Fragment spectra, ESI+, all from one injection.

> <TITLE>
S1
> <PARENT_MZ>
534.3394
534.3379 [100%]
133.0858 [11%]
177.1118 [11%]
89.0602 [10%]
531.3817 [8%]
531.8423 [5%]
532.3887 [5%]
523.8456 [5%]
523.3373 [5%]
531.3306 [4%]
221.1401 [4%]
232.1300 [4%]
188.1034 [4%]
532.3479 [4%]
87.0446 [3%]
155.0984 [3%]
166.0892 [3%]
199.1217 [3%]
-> Fragments with one fitting formula: 89.0602 C4H9O2+, 87.0446 C4H7O2+. Commonly read as 89.0602 (polyethylene glycol unit), though other structures fit. No formula scored well. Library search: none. Observed at 376 s.

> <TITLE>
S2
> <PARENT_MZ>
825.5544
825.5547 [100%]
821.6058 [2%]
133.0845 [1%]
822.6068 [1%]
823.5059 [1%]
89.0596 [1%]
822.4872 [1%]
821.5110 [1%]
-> Ion formula probably C40H82NaO15+. This ion alone may not settle the call. Observed at 379 s.

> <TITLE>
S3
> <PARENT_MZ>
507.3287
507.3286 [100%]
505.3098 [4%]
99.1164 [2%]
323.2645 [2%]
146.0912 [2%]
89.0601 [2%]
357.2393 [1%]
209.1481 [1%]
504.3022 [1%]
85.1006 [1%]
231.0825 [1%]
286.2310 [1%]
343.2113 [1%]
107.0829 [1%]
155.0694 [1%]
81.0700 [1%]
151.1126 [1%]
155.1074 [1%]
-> Ion formula probably C29H47O7+. A better scan would help confirm this. Observed at 375 s.

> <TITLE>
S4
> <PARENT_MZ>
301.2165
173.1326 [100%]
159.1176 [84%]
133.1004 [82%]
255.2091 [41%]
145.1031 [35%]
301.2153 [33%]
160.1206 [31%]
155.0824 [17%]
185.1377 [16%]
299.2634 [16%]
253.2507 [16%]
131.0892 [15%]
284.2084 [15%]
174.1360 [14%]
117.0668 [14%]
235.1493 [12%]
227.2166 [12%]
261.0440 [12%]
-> The ion is C20H29O2+. Observed at 376 s.

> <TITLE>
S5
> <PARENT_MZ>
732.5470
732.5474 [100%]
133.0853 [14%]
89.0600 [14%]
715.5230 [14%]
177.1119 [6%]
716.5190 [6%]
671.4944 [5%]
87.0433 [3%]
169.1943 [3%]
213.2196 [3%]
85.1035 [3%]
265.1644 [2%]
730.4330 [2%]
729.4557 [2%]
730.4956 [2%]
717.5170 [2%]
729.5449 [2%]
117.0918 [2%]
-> Ion formula probably C36H78NO13+. A better scan would help confirm this. Observed at 381 s.

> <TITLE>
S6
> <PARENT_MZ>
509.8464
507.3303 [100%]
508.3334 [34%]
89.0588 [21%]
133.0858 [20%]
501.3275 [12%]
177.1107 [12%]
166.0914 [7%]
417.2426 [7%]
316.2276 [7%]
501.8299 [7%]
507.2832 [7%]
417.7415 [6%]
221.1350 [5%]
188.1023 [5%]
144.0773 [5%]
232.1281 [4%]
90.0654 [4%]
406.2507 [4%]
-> Fragments with one fitting formula: 89.0588 C4H9O2+. Commonly read as 89.0588 (polyethylene glycol unit), though other structures fit. No formula scored well. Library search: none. Observed at 377 s.

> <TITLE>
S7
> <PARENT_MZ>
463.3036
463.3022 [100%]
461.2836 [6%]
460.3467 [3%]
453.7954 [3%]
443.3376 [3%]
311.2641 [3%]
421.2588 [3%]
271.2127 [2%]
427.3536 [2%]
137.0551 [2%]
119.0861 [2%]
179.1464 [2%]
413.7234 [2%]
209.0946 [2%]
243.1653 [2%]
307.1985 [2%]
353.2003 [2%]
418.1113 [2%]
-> The ion is C25H44NaO6+. This ion alone may not settle the call. Observed at 376 s.

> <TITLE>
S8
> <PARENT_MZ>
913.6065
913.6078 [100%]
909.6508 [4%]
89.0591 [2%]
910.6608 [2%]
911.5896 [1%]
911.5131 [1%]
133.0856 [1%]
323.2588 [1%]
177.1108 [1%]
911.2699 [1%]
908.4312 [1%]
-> Fragments with one fitting formula: 89.0591 C4H9O2+. Commonly read as 89.0591 (polyethylene glycol unit), though other structures fit. No formula scored well. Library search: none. Observed at 378 s.

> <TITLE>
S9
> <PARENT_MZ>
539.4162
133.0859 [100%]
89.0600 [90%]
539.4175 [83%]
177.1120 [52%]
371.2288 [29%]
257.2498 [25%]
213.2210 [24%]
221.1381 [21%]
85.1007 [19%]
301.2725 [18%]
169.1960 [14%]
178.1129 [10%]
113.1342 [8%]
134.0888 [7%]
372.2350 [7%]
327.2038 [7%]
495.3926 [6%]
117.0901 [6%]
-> [M+H]+ of C28H58O9; a weak lead is Octaethylene glycol monododecyl ether, CCCCCCCCCCCCOCCOCCOCCOCCOCCOCCOCCOCCO or something close to it. Confidence 0.51. Observed at 384 s.
Peaks:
- m/z 85.1007 C6H13+
- m/z 89.0600 C4H9O2+
- m/z 117.0901 C6H13O2+
- m/z 177.1120 C8H17O4+
- m/z 213.2210 C14H29O+
- m/z 221.1381 C10H21O5+
- m/z 301.2725 C18H37O3+
- m/z 539.4175 precursor
Structure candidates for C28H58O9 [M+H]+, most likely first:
- Octaethylene glycol monododecyl ether, CCCCCCCCCCCCOCCOCCOCCOCCOCCOCCOCCOCCO: 51%
- not listed: 49%

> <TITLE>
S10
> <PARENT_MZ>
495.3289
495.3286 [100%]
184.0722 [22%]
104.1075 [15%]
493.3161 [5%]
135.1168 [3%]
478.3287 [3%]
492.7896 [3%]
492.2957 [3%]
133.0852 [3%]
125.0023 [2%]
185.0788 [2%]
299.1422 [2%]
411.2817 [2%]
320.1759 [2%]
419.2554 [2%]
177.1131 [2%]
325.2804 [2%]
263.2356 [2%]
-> Fragments with one fitting formula: 135.1168 C10H15+, 104.1075 C5H14NO+. Commonly read as 104.1075 (choline), though other structures fit. No formula scored well. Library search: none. Observed at 373 s.

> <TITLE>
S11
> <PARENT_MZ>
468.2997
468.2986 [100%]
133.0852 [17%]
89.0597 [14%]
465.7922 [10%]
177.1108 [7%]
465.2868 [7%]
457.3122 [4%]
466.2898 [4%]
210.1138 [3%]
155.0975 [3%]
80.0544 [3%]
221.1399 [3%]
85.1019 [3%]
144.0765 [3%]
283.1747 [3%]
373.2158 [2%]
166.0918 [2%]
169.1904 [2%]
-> Fragments with one fitting formula: 144.0765 C5H10N3O2+, 89.0597 C4H9O2+. Commonly read as 89.0597 (polyethylene glycol unit), though other structures fit. No formula scored well. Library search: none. Observed at 378 s.

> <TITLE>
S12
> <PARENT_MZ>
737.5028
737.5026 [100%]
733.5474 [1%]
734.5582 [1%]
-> Ion formula probably C36H74NaO13+. A better scan would help confirm this. Observed at 382 s.

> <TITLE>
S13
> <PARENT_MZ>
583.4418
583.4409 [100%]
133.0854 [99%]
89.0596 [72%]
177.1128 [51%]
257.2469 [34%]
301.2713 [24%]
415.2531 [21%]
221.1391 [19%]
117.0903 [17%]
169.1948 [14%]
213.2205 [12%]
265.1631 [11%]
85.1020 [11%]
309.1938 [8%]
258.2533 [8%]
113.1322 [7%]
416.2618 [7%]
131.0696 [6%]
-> [M+H]+ of C30H62O10; a weak lead is Polidocanol, CCCCCCCCCCCCOCCOCCOCCOCCOCCOCCOCCOCCOCCO or something close to it. Class: Organooxygen compounds. Confidence 0.58. Observed at 383 s.
Peaks:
- m/z 85.1020 C6H13+
- m/z 89.0596 C4H9O2+
- m/z 113.1322 C8H17+
- m/z 117.0903 C6H13O2+
- m/z 131.0696 C6H11O3+
- m/z 169.1948 C12H25+
- m/z 177.1128 C8H17O4+
- m/z 213.2205 C14H29O+
- m/z 257.2469 C16H33O2+
- m/z 265.1631 C12H25O6+
- m/z 415.2531 C18H39O10+
- m/z 583.4409 precursor
Structure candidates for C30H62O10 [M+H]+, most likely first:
- Polidocanol, CCCCCCCCCCCCOCCOCCOCCOCCOCCOCCOCCOCCOCCO: 58%
- not listed: 42%

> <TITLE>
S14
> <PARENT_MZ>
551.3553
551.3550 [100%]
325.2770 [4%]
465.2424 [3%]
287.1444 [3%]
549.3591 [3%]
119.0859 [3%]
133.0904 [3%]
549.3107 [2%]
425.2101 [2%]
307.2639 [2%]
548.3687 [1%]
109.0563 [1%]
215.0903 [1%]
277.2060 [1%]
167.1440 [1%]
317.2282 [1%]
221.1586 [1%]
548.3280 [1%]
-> Ion formula probably C29H52NaO8+. This ion alone may not settle the call. Observed at 374 s.

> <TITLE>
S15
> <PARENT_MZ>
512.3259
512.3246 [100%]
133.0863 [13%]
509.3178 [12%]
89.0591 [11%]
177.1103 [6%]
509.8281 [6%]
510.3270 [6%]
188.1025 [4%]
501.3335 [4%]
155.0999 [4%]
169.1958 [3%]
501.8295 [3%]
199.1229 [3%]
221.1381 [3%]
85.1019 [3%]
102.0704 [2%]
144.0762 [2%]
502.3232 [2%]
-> Fragments with one fitting formula: 144.0762 C5H10N3O2+, 89.0591 C4H9O2+. Commonly read as 89.0591 (polyethylene glycol unit), though other structures fit. No formula scored well. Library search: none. Observed at 377 s.

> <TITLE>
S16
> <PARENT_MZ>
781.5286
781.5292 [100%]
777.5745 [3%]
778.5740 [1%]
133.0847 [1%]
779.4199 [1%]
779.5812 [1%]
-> Ion formula probably C38H78NaO14+. This ion alone may not settle the call. Observed at 381 s.

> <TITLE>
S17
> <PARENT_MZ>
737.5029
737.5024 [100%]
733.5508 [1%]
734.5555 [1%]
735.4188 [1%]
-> Ion formula probably C36H74NaO13+. A better scan would help confirm this. Observed at 381 s.

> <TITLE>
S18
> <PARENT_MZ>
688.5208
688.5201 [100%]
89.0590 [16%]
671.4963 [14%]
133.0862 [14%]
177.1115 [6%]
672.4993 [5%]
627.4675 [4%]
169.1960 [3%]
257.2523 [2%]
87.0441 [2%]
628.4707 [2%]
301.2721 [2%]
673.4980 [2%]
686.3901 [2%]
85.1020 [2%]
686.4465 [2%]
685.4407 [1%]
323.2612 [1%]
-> [M+NH4]+ of C34H70O12; a weak lead is CCCCCCCCCCCCOCCOCCOCCOCCOCCOCCOCCOCCOCCOCCOCCO or something close to it. A better scan would help confirm this. Confidence 0.51. Observed at 382 s.
Peaks:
- m/z 87.0441 C4H7O2+
- m/z 89.0590 C4H9O2+
- m/z 177.1115 C8H17O4+
- m/z 301.2721 C18H37O3+
- m/z 627.4675 C32H67O11+ (loss of C2H7NO)
- m/z 688.5201 precursor
Structure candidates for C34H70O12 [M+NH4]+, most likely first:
- CCCCCCCCCCCCOCCOCCOCCOCCOCCOCCOCCOCCOCCOCCOCCO: 34%
- CCCCCCCCCOCCOCCOCCOCCOCCOCCOCCOCCOCCOCCOCCOCCC: 10%
- not listed: 56%

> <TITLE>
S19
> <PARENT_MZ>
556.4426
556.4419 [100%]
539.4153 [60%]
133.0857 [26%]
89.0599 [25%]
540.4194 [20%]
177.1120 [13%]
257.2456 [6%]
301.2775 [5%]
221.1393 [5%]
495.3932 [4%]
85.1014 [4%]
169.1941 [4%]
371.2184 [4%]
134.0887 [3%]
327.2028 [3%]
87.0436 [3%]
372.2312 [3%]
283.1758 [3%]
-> [M+NH4]+ of C28H58O9; a weak lead is Octaethylene glycol monododecyl ether, CCCCCCCCCCCCOCCOCCOCCOCCOCCOCCOCCOCCO or something close to it. Confidence 0.62. Observed at 384 s.
Peaks:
- m/z 85.1014 C6H13+
- m/z 87.0436 C4H7O2+
- m/z 89.0599 C4H9O2+
- m/z 169.1941 C12H25+
- m/z 177.1120 C8H17O4+
- m/z 283.1758 C12H27O7+
- m/z 539.4153 C28H59O9+ (loss of NH3)
- m/z 556.4419 precursor
Structure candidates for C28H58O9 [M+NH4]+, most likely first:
- Octaethylene glycol monododecyl ether, CCCCCCCCCCCCOCCOCCOCCOCCOCCOCCOCCOCCO: 62%
- not listed: 38%

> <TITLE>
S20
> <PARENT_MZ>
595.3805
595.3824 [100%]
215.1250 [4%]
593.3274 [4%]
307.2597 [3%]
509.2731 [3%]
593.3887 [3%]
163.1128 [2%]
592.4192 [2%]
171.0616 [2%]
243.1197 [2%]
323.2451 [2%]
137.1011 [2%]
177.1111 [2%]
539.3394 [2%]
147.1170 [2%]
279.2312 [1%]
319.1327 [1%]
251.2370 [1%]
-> Ion formula probably C33H55O9+. A better scan would help confirm this. Observed at 373 s.

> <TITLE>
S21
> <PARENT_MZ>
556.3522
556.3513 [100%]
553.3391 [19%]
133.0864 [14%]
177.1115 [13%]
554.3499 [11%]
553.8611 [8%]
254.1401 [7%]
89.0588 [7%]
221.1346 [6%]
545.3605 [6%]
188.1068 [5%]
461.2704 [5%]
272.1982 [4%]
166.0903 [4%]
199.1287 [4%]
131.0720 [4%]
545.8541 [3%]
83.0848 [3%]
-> Fragments with one fitting formula: 89.0588 C4H9O2+, 83.0848 C6H11+. Commonly read as 89.0588 (polyethylene glycol unit), though other structures fit. No formula scored well. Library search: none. Observed at 376 s.

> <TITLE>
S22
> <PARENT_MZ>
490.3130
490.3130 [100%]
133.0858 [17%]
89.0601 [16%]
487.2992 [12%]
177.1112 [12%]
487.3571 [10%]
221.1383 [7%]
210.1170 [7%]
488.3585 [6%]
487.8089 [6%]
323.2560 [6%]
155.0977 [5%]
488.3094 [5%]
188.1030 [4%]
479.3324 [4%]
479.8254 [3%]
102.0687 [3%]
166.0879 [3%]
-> Fragments with one fitting formula: 89.0601 C4H9O2+. Commonly read as 89.0601 (polyethylene glycol unit), though other structures fit. No formula scored well. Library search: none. Observed at 377 s.

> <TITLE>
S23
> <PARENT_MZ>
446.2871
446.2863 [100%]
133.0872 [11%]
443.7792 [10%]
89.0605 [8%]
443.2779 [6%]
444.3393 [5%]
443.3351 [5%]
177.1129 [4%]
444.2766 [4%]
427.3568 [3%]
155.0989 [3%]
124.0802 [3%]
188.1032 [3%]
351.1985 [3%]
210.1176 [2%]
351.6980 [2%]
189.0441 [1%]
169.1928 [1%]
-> No formula scored well. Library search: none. Observed at 379 s.

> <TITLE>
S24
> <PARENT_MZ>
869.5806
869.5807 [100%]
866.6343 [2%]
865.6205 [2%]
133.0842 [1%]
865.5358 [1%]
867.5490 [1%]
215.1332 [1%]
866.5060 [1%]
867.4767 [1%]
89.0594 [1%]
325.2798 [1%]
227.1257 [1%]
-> Ion formula probably C42H86NaO16+. This ion alone may not settle the call. Observed at 378 s.

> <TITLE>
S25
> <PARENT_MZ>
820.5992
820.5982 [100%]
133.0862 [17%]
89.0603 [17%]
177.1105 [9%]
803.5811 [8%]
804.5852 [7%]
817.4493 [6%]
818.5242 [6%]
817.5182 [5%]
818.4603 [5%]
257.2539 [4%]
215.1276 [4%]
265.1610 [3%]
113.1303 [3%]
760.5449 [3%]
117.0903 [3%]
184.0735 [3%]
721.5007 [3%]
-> C40H86NO15+; most likely C40H82O15 as [M+NH4]+. No structure assigned. Observed at 380 s.
